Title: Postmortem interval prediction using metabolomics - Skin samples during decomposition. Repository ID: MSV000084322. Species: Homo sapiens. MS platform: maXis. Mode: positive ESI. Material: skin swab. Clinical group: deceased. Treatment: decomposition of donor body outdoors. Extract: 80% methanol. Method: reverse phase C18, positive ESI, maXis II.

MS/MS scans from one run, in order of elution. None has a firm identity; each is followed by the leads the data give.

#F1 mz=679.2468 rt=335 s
strong (>30%): 337.104 365.134
medium (5-30%): 233.077 [C11H14NaO4+] 338.106 353.097 365.232 366.095 366.139 367.144
weak (<5%): 337.052
Call: C38H40NaO10+; most likely C19H20O5 as [2M+Na]+. No structure assigned. Another ion of the same compound would help confirm this. (p = 0.79)

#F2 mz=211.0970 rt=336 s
strong (>30%): 105.036 149.061 [C9H9O2+]
medium (5-30%): 81.071 [C6H9+] 106.041 197.051
Call: Likely 2-(2-Hydroxyethoxy)ethyl benzoate, O=C(OCCOCCO)c1ccccc1 (C11H14O4, [M+H]+). Likely class: Benzene and substituted derivatives. (p = 0.75).
Structure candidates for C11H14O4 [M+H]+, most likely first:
- 2-(2-Hydroxyethoxy)ethyl benzoate, O=C(OCCOCCO)c1ccccc1 0.75
- other 0.25

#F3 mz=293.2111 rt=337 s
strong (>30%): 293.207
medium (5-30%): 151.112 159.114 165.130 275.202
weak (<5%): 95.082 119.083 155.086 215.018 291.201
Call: Precursor loses H2O to 275.202. No formula scored well. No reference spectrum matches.

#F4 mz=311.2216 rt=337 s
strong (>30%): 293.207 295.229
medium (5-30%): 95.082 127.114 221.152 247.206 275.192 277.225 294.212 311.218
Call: C18H31O4+; most likely C18H30O4 as [M+H]+. No structure assigned.

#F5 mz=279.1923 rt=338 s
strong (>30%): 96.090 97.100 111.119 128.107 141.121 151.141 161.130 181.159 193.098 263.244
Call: Small ions: 111.119 C8H15+, 97.100 C7H13+. No formula scored well. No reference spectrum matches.

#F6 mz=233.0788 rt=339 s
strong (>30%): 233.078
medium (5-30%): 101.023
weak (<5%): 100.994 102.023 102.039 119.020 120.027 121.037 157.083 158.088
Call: Likely 2-(2-Hydroxyethoxy)ethyl benzoate, O=C(OCCOCCO)c1ccccc1 (C11H14O4, [M+Na]+). Likely class: Benzene and substituted derivatives. Another ion of the same compound would help confirm this. (p = 0.71)

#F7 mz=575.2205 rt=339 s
strong (>30%): 261.109 [C13H18NaO4+] 337.104
medium (5-30%): 262.111 337.047 338.109 365.138
weak (<5%): 253.139 259.096 337.244 339.117
Call: Best ion formula, uncertain: C31H36NaO9+. (p = 0.60)

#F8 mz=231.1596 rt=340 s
strong (>30%): 101.023 [C4H5O3+] 157.085 [C8H13O3+]
medium (5-30%): 119.035 [C4H7O4+] 158.087 175.095 [C8H15O4+] 231.159 [precursor]
weak (<5%): 102.033 157.036 175.070 176.100
Call: Likely Dibutyl succinate, CCCCOC(=O)CCC(=O)OCCCC (C12H22O4, [M+H]+). (p = 0.81).
Structure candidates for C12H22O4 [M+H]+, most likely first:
- Dibutyl succinate, CCCCOC(=O)CCC(=O)OCCCC 0.81
- other 0.19

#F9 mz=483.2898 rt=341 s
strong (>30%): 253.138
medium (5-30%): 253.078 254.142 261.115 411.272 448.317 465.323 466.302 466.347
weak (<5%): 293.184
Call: Best ion formula, uncertain: C24H44NaO8+. A better scan would help confirm this. Much of the strong signal is not assigned to this ion.

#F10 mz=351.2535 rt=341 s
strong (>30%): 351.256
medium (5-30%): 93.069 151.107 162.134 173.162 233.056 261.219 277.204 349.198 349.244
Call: Best ion formula, uncertain: C21H35O4+. A better scan would help confirm this.

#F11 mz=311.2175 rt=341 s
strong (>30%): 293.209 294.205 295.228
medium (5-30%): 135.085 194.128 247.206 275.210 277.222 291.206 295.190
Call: Best ion formula, uncertain: C18H31O4+. A better scan would help confirm this. Much of the strong signal is not assigned to this ion.

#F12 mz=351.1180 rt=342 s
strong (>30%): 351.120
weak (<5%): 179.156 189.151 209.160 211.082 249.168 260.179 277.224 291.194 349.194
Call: Best ion formula, uncertain: C19H20NaO5+. Another ion of the same compound would help confirm this.

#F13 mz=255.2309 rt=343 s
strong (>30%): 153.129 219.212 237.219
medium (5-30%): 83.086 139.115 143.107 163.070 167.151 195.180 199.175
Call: Composition C16H31O2+; not identified further.

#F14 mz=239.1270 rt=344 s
strong (>30%): 105.031 163.075 [C10H11O2+]
medium (5-30%): 117.085 123.027 137.102 147.109 163.008 164.075 181.123 [C11H17O2+] 195.120
Call: C13H19O4+; most likely C13H18O4 as [M+H]+. No structure assigned. Likely class: Benzene and substituted derivatives. A better scan would help confirm this. (p = 0.92).
Structure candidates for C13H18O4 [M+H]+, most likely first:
- 1-(2-hydroxypropoxy)propan-2-yl benzoate, CC(O)COCC(C)OC(=O)c1ccccc1 0.30
- 3-(3-hydroxypropoxy)propyl benzoate, O=C(OCCCOCCCO)c1ccccc1 0.11
- 2-(2-hydroxypropoxy)propyl benzoate, CC(O)COC(C)COC(=O)c1ccccc1 0.05
- 1-(1-hydroxypropan-2-yloxy)propan-2-yl benzoate, CC(CO)OCC(C)OC(=O)c1ccccc1 0.05
- 2-(1-hydroxypropan-2-yloxy)propyl benzoate, CC(CO)OC(C)COC(=O)c1ccccc1 0.03
- other 0.46

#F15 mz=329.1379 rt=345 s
strong (>30%): 149.059 [C9H9O2+] 163.076 [C10H11O2+]
medium (5-30%): 119.050 [C8H7O+] 164.083
weak (<5%): 91.058 105.038 120.057 164.052 286.285 293.206
Call: Tentatively 2-(2-benzoyloxyethoxy)ethyl 4-methylbenzoate, Cc1ccc(C(=O)OCCOCCOC(=O)c2ccccc2)cc1 (C19H20O5, [M+H]+). Likely class: Benzene and substituted derivatives. (p = 0.59).
Structure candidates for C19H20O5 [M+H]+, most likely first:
- 2-(2-benzoyloxyethoxy)ethyl 4-methylbenzoate, Cc1ccc(C(=O)OCCOCCOC(=O)c2ccccc2)cc1 0.59
- other 0.41

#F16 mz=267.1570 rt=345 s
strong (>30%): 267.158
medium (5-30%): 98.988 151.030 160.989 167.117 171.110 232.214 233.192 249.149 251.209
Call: Best ion formula, uncertain: C15H23O4+. A better scan would help confirm this.

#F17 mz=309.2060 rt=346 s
strong (>30%): 193.121 [C12H17O2+] 291.196 [C18H27O3+]
medium (5-30%): 125.090 165.089 194.127 195.133 275.200 292.199 293.210 309.204 [precursor]
Call: A weak lead: FA 18:4;O2, C18H28O4, [M+H]+. (p = 0.52)

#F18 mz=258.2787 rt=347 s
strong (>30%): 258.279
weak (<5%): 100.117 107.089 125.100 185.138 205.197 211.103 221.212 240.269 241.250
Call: Best ion formula, uncertain: C16H36NO+.

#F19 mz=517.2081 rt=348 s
strong (>30%): 149.060 [C9H9O2+] 193.087 [C11H13O3+]
medium (5-30%): 105.033 [C7H5O+] 150.061 194.089 307.118 [C16H19O6+] 308.117 351.143 [C18H23O7+]
weak (<5%): 193.052 258.278
Call: Best ion formula, uncertain: C27H33O10+. (p = 0.90).
Structure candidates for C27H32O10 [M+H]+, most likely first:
- O=C(CCCC(=O)OCCOCCOC(=O)c1ccccc1)OCCOCCOC(=O)c1ccccc1 (in silico) 0.15
- CC(C)(C(=O)OCCOCCOC(=O)c1ccccc1)C(=O)OCCOCCOC(=O)c1ccccc1 (in silico) 0.03
- other 0.82

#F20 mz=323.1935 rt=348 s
strong (>30%): 137.000 [C3H6O4P+] 211.070 267.137 [C11H24O5P+] 323.197 [precursor]
medium (5-30%): 109.002 155.014 193.058 211.038 249.122 268.138
Call: Tentatively butyl 3-dibutoxyphosphorylpropanoate, CCCCOC(=O)CCP(=O)(OCCCC)OCCCC (C15H31O5P, [M+H]+). A better scan would help confirm this. (p = 0.56).
Structure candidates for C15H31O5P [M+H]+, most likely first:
- butyl 3-dibutoxyphosphorylpropanoate, CCCCOC(=O)CCP(=O)(OCCCC)OCCCC 0.56
- other 0.44

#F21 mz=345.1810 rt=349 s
strong (>30%): 345.179 [precursor]
medium (5-30%): 163.075 [C10H11O2+] 164.080 289.116 [C15H17N2O4+]
weak (<5%): 105.033 [C7H5O+] 164.104 233.040 233.051 240.233 343.319
Call: Best ion formula, uncertain: C19H25N2O4+. (p = 0.57)

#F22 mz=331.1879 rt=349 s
strong (>30%): 149.059 [C9H9O2+] 331.185 [precursor]
medium (5-30%): 105.037 150.016 150.063 163.073 [C8H12NaO2+] 237.005 278.171 278.242 289.144 [C15H22NaO4+]
Call: A weak lead: FA 18:4;O2, C18H28O4, [M+Na]+. Another ion of the same compound would help confirm this. (p = 0.52)

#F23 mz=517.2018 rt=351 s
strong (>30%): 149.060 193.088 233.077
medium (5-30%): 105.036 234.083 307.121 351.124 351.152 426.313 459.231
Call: Best ion formula, uncertain: C27H33O10+. A better scan would help confirm this.

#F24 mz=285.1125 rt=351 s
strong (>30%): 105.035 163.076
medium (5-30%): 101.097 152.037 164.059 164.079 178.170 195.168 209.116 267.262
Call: C17H17O4+; most likely C17H16O4 as [M+H]+. No structure assigned.

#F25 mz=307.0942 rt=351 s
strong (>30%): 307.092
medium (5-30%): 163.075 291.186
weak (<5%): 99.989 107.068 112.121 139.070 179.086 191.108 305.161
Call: Best ion formula, uncertain: C17H16NaO4+. A better scan would help confirm this.

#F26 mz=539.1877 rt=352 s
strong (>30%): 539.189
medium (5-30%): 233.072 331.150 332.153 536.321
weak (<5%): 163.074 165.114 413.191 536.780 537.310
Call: Best ion formula, uncertain: C27H32NaO10+. Another ion of the same compound would help confirm this.

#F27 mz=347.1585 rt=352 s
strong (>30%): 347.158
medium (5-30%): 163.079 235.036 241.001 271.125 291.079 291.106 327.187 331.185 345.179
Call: Best ion formula, uncertain: C14H29NaO6P+. Another ion of the same compound would help confirm this.

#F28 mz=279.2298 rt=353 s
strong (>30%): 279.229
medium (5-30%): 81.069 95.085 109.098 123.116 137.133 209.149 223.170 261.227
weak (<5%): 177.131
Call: Composition C18H31O2+; not identified further.

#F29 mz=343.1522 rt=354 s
strong (>30%): 163.074 [C10H11O2+]
medium (5-30%): 105.034 [C7H5O+] 164.077
weak (<5%): 106.038 341.171 341.198
Call: Tentatively Di(propylene glycol) dibenzoate, CC(COCC(C)OC(=O)c1ccccc1)OC(=O)c1ccccc1 (C20H22O5, [M+H]+). (p = 0.61).
Structure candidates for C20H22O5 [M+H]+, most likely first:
- Di(propylene glycol) dibenzoate, CC(COCC(C)OC(=O)c1ccccc1)OC(=O)c1ccccc1 0.61
- 2-(2-benzoyloxypropoxy)propyl benzoate, CC(COC(=O)c1ccccc1)OCC(C)OC(=O)c1ccccc1 0.11
- 3-(3-benzoyloxypropoxy)propyl benzoate, O=C(OCCCOCCCOC(=O)c1ccccc1)c1ccccc1 0.10
- 2-(1-benzoyloxypropan-2-yloxy)propyl benzoate, CC(COC(=O)c1ccccc1)OC(C)COC(=O)c1ccccc1 0.09
- other 0.09

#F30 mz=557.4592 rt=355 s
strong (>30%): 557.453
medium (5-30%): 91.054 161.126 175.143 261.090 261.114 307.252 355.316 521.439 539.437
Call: Best ion formula, uncertain: C36H61O4+. A better scan would help confirm this.
